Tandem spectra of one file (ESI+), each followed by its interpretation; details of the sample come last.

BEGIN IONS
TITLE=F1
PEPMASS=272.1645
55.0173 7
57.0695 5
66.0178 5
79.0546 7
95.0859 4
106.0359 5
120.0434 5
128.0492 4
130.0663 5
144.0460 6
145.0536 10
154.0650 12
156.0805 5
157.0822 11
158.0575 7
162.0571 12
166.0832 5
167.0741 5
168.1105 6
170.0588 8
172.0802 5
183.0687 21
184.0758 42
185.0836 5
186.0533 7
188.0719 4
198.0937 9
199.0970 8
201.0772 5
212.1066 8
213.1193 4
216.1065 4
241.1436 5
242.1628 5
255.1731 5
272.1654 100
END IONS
Ranked ion formulas (unconfirmed): C17H22NO2+ (score 0.70, explains 41%). Top candidate: [M+H]+ of C17H21NO2. Under C17H22NO2+: main product ions: 212.1066 C14H14NO+, 184.0758 C12H10NO+, 156.0805 C11H10N+, 154.0650 C11H8N+, 128.0492 C9H6N+, 95.0859 C7H11+, 79.0546 C6H7+, 57.0695 C4H9+, 55.0173 C3H3O+. Observed at 13.6 min.

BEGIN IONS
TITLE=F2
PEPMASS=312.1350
55.0545 8 C4H7+
57.0701 9 C4H9+
62.9287 4
69.0686 6
71.0484 8 C4H7O+
72.0804 48 C4H10N+
84.0438 6 C4H6NO+
97.9901 12
101.0025 12
107.0859 7 C8H11+
111.0798 5 C7H11O+
136.9786 5
140.0493 67 C10H6N+ (C7H12N2O3 lost)
164.9256 5
166.0522 13 C11H6N2+•
167.0607 100 C11H7N2+ (C6H11NO3 lost)
168.0622 19
179.1074 3
185.0725 7
186.0931 4
189.1653 4
194.0657 7
195.0573 21
196.0428 4
197.0732 7
205.0743 5
213.0650 7
245.1179 8 C15H17O3+ (C2HN3 lost)
248.1190 20 C16H14N3+ (CH2O2 + H2O lost)
249.1258 6
265.1872 8
266.1295 49 C16H16N3O+ (CH2O2 lost)
267.1334 20
267.3123 5
296.3321 11
312.1310 8 C17H18N3O3+ precursor
END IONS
Tentatively CC(C)C(NC(=O)c1cc2c(cn1)[nH]c1ccccc12)C(=O)O (C17H17N3O3, [M+H]+). Observed at 13.6 min.
Structure candidates for C17H17N3O3 [M+H]+, most likely first: CC(C)C(NC(=O)c1cc2c(cn1)[nH]c1ccccc12)C(=O)O 50%; none of these 50%

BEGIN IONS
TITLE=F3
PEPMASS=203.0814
65.0374 7
76.0318 4
77.0376 4
80.0566 5
82.0283 12 C4H4NO+ (C7H7NO lost)
84.9593 8
96.9424 3
103.0532 6
115.0540 5 C9H7+ (C2H4N2O2 lost)
118.0572 3
119.0623 4
130.0674 5
147.0564 4 C8H7N2O+ (C3H4O lost)
185.0714 100 C11H9N2O+ (H2O lost)
186.0747 23
194.9095 4
203.0821 61 C11H11N2O2+ precursor
END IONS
[M+H]+ of C11H10N2O2, probably Vasicinone, O=c1c2ccccc2nc2n1CCC2O. This scan alone may not settle the call. Observed at 13.7 min.
Structure candidates for C11H10N2O2 [M+H]+, most likely first: Vasicinone, O=c1c2ccccc2nc2n1CCC2O 81%; none of these 19%

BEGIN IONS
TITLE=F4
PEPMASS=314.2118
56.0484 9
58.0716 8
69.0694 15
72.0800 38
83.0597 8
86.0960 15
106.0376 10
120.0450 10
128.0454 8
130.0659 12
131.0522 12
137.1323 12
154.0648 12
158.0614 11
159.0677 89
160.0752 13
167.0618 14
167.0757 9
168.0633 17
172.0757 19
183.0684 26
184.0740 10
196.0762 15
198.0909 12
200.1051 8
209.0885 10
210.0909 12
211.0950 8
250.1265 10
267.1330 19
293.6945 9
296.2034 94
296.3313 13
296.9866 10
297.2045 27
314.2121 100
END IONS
Ion formula C20H28NO2+; adduct and structure open. This scan alone may not settle the call. Observed at 13.7 min.

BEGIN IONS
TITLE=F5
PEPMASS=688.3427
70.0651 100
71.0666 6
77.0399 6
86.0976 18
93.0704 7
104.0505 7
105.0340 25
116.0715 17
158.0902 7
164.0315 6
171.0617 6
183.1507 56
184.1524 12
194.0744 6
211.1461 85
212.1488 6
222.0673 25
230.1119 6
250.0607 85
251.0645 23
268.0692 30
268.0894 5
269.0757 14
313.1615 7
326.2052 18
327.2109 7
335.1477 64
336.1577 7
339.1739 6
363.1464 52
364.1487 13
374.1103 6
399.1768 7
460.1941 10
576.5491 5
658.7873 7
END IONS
Low-mass fragments fit 93.0704 C7H9+, 70.0651 C4H8N+. Often a marker: 70.0651 (proline immonium); isomers are possible. Observed at 13.8 min.

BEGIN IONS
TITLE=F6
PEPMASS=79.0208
48.9736 5 HOS+ (C2H6 lost)
60.4816 9
61.0109 16 C2H5S+ (H2O lost)
62.0175 12
62.9892 8 CH3OS+ (CH4 lost)
63.9973 100
69.4857 4
79.0202 59
END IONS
[M+H]+ of C2H6OS, probably Dimethyl sulfoxide, C[S+](C)[O-]. Observed at 13.8 min.
Structure candidates for C2H6OS [M+H]+, most likely first: Dimethyl sulfoxide, C[S+](C)[O-] 78%; none of these 22%

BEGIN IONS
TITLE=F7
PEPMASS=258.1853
68.0124 1 C3H2NO+ (C14H22 lost)
116.0495 1 C8H6N+ (C9H18O lost)
120.0445 3 C7H6NO+ (C10H18 lost)
130.0656 6 C9H8N+ (C8H16O lost)
131.0716 1
144.0458 1
145.0529 1
158.0601 3 C10H8NO+ (C7H16 lost)
159.0679 24 C10H9NO+•
160.0714 3
172.0758 20 C11H10NO+ (C6H14 lost)
173.0798 2
258.1855 100 C17H24NO+ precursor
END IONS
Tentatively 2-n-octyl-4-hydroxyquinoline, CCCCCCCCc1cc(=O)c2ccccc2[nH]1 (C17H23NO, [M+H]+). Likely class: Quinolines and derivatives. Observed at 13.9 min.
Structure candidates for C17H23NO [M+H]+, most likely first: 2-n-octyl-4-hydroxyquinoline, CCCCCCCCc1cc(=O)c2ccccc2[nH]1 69%; 2-(6-methylheptyl)-1H-quinolin-4-one, CC(C)CCCCCc1cc(=O)c2ccccc2[nH]1 3%; none of these 28%

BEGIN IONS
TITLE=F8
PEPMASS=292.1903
57.0694 25 C4H9+
70.0648 6 C4H8N+
77.0383 5 C6H5+
79.0558 8
80.9496 4
84.0800 6 C5H10N+
94.0602 7
103.0520 9
104.0570 5
107.0517 5
109.1012 10 C8H13+ (C9H13NO3 lost)
120.0810 100 C8H10N+ (C9H16O3 lost)
120.8317 3
121.0762 8
127.1143 5
162.9711 7
166.0856 27 C9H12NO2+ (C8H14O lost)
188.1023 6
201.1150 7
229.1102 5
233.1604 3
244.1120 5
248.1054 5
249.1497 7 C15H21O3+ (C2H5N lost)
END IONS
Tentatively Phe-C8:0, CCCCCCCC(=O)NC(Cc1ccccc1)C(=O)O (C17H25NO3, [M+H]+). Likely class: Carboxylic acids and derivatives. Observed at 13.9 min.
Structure candidates for C17H25NO3 [M+H]+, most likely first: Phe-C8:0, CCCCCCCC(=O)NC(Cc1ccccc1)C(=O)O 67%; none of these 33%

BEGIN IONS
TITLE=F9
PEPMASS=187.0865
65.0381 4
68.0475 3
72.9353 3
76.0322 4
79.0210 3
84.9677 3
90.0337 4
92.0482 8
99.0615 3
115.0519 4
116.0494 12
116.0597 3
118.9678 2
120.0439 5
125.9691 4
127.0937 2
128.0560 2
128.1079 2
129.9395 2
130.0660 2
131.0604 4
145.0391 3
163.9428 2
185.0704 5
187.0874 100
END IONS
[M+H]+ of C11H10N2O, probably Deoxyvasicinone, O=c1c2ccccc2nc2n1CCC2. Observed at 13.9 min.

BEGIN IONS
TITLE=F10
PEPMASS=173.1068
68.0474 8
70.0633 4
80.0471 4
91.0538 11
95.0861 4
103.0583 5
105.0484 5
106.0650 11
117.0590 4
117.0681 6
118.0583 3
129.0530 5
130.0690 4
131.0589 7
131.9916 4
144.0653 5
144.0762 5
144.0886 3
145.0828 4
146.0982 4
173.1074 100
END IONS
Ion formula probably C11H13N2+. Observed at 14.0 min.

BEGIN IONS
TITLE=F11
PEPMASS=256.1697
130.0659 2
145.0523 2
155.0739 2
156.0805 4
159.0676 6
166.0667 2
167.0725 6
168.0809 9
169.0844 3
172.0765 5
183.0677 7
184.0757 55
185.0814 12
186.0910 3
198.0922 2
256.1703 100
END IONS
Ranked ion formulas (unconfirmed): C17H22NO+ (score 0.90, explains 79%). Top candidate: [M+H]+ of C17H21NO. Under C17H22NO+: fragments: 198.0922 C13H12NO+, 186.0910 C12H12NO+, 184.0757 C12H10NO+, 172.0765 C11H10NO+, 168.0809 C12H10N+, 156.0805 C11H10N+. Observed at 14.0 min.

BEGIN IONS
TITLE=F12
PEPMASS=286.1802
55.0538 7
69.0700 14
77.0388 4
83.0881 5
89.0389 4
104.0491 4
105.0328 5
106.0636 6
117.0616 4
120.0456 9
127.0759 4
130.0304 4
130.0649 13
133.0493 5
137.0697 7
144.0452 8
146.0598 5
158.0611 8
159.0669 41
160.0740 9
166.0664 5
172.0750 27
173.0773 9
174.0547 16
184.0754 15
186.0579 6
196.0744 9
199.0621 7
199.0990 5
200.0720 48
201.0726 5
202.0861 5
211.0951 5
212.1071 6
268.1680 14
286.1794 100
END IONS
Low-mass fragments fit 130.0649 C9H8N+, 127.0759 C7H11O2+, 104.0491 C7H6N+, 89.0389 C7H5+, 77.0388 C6H5+, 69.0700 C5H9+, 55.0538 C4H7+. Often a marker: 130.0649 (indole methylene); isomers are possible. Observed at 14.0 min.

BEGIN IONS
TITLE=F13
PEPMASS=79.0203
46.9954 4
61.0098 14 C2H5S+ (H2O lost)
62.0180 7
62.9897 4
63.9971 100
79.0203 37 C2H7OS+ precursor
END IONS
Ion formula C2H7OS+; adduct and structure open. Observed at 14.0 min.
Structure candidates for C2H6OS [M+H]+, most likely first: Dimethyl sulfoxide, C[S+](C)[O-] 9%; 2-Mercaptoethanol, OCCS 7%; methylsulfanyloxymethane, COSC 4%; C=S(C)O 4%; 1-sulfanylethanol, CC(O)S 4%; none of these 72%

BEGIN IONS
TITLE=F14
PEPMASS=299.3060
55.0551 8 C4H7+
57.0689 8
61.0111 5
62.9804 3
71.0850 10 C5H11+
72.0800 100 C4H10N+
83.0844 4
85.0672 4
89.1080 12 C4H13N2+
97.1017 4
99.1194 5
120.0871 6
127.1115 3
135.1154 3
136.0627 7
155.1442 3
183.2119 3
282.2802 64 C18H36NO+ (NH3 lost)
283.2810 12
299.3018 8
END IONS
Tentatively N-(4-aminobutyl)tetradecanamide, CCCCCCCCCCCCCC(=O)NCCCCN or a related isomer (C18H38N2O, [M+H]+). This scan alone may not settle the call. Observed at 14.1 min.

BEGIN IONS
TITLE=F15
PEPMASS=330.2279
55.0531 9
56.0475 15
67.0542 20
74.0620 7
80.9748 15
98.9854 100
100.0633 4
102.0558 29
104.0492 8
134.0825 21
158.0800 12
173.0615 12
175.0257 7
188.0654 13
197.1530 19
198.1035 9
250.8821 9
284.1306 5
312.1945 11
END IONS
Ion formula probably C17H32NO5+. This scan alone may not settle the call. Some main peaks are unassigned, so the spectrum may be mixed. Observed at 14.1 min.

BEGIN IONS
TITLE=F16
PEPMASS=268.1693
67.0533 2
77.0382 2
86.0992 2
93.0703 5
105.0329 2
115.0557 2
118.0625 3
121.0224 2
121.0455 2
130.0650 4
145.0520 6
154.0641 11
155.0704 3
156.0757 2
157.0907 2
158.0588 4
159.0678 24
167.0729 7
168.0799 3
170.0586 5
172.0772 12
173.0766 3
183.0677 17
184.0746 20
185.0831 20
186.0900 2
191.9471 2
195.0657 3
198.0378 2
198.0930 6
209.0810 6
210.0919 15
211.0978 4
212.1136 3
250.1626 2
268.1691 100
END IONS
Low-mass fragments fit 130.0650 C9H8N+, 93.0703 C7H9+, 77.0382 C6H5+. Observed at 14.1 min.

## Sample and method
Sample origin: Pseudomonas aeruginosa
MS platform: timsTOF Pro
Strain: isolate CH2690
Method: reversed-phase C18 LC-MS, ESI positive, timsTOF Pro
Time: grown to OD600 about 2
Medium: LB medium
Material: bacterial cell pellet
Extract: methanol
Project: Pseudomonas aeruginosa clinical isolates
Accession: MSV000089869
